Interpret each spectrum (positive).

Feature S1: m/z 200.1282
{{55.0576, 19}|{55.9364, 6}|{60.0503, 4}|{60.9896, 7}|{67.0430, 5}|{69.0371, 21}|{71.0510, 22}|{71.9308, 12}|{72.9392, 5}|{82.0657, 13} = C5H8N+|{84.0457, 8} = C4H6NO+|{86.0611, 5} = C4H8NO+|{100.0752, 23} = C5H10NO+|{126.0873, 13}|{128.0710, 100} = C6H10NO2+ (C4H8O lost)|{182.1161, 12}}
ID: Best ion formula, uncertain: C10H18NO3+. This ion alone may not settle the call. (p = 0.53). tR 627 s.

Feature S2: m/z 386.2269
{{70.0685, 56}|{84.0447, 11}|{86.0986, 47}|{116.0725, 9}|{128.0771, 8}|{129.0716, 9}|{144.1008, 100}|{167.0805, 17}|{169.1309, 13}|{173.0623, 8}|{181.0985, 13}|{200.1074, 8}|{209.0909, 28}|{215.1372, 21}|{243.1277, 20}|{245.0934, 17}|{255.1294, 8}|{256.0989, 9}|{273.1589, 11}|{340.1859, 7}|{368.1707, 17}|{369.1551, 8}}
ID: Best ion formula, uncertain: C18H32N3O6+. tR 627 s.

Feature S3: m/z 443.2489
{{69.0713, 11}|{84.0462, 8}|{86.0981, 100}|{106.0521, 7}|{116.0735, 7}|{122.0595, 6} = C7H8NO+|{129.0620, 7}|{144.1037, 5}|{197.1289, 36} = C10H17N2O2+|{201.1272, 24} = C14H17O+|{215.1032, 5} = C9H15N2O4+|{219.1349, 27} = C9H19N2O4+|{225.1208, 6} = C6H17N4O5+|{229.1221, 11} = C15H17O2+|{310.2157, 27}|{328.2004, 7}|{338.1910, 7} = C13H28N3O7+|{338.2128, 11}|{425.2350, 5}|{425.2619, 6}|{425.2788, 5}|{443.2481, 21} = C20H35N4O7+ precursor}
ID: Ion formula C20H35N4O7+; adduct and structure open. (p = 0.92). tR 628 s.

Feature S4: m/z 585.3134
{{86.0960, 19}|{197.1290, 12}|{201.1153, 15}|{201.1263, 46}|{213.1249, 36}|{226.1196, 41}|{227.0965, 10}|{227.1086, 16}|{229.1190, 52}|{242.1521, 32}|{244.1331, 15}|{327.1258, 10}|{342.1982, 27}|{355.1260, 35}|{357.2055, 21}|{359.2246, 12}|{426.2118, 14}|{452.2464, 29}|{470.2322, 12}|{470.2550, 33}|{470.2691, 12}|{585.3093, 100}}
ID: Fragments with one fitting formula: 86.0960 C5H12N+. Commonly read as 86.0960 (leucine or isoleucine immonium), though other structures fit. No confident formula. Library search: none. tR 626 s.

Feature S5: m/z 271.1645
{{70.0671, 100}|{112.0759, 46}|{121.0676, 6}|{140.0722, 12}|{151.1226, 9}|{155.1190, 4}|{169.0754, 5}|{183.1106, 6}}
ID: Best ion formula, uncertain: C13H23N2O4+. A better scan would help confirm this. Some main peaks are unassigned, so the spectrum may be mixed. tR 627 s.

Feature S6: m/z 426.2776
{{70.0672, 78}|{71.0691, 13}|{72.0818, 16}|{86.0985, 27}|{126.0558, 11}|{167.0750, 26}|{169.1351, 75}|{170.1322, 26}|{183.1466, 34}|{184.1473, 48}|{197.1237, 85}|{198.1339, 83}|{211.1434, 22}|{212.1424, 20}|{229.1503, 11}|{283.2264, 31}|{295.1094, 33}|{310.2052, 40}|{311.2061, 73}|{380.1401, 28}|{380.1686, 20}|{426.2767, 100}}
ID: Best ion formula, uncertain: C21H37N4O5+. What was isolated is the M+1 isotope of that ion. tR 627 s.

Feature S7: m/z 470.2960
{{70.0667, 25}|{72.0824, 5}|{84.0405, 3}|{86.0985, 5}|{143.1163, 9}|{169.1004, 4} = C13H13+|{174.0582, 4}|{183.1475, 42}|{185.1208, 5}|{195.1170, 5} = C15H15+|{208.1144, 6}|{211.1485, 37} = C16H19+|{263.1046, 4}|{279.1638, 9} = C19H21NO+•|{282.1806, 62} = C14H24N3O3+|{283.1132, 3}|{353.2572, 19}|{355.2205, 5}|{381.2602, 24}|{452.2141, 4}|{452.2409, 9}|{470.2977, 100} = C22H40N5O6+ precursor}
ID: Best ion formula, uncertain: C22H40N5O6+. (p = 0.57). tR 626 s.
Possible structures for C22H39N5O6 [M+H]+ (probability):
  CC(C)CC(NC(=O)C(C)NC(=O)C(CC(C)C)NC(=O)C1CCCN1)C(=O)NCC(=O)O 13%
  CC(C)CC(NC(=O)CNC(=O)C(CC(C)C)NC(=O)C1CCCN1)C(=O)NC(C)C(=O)O 3%
  none of these 84%

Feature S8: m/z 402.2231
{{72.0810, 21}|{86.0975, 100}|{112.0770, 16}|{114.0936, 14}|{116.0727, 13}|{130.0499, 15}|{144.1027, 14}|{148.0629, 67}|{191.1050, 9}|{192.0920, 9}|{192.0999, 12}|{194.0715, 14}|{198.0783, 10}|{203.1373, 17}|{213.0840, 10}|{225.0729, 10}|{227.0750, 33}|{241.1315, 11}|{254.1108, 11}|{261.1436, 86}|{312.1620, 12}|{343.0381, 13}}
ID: Fragments with one fitting formula: 130.0499 C5H8NO3+, 112.0770 C6H10NO+, 86.0975 C5H12N+, 72.0810 C4H10N+. Commonly read as 86.0975 (leucine or isoleucine immonium), though other structures fit. Formula candidates: C18H32N3O7+ (score 0.08, explains 80%). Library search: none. tR 627 s.

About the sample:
Source given for the study: vinegar
Mass spectrometer: Agilent 5977B,  TripleTOF5600
Material: commercial vinegar
Study: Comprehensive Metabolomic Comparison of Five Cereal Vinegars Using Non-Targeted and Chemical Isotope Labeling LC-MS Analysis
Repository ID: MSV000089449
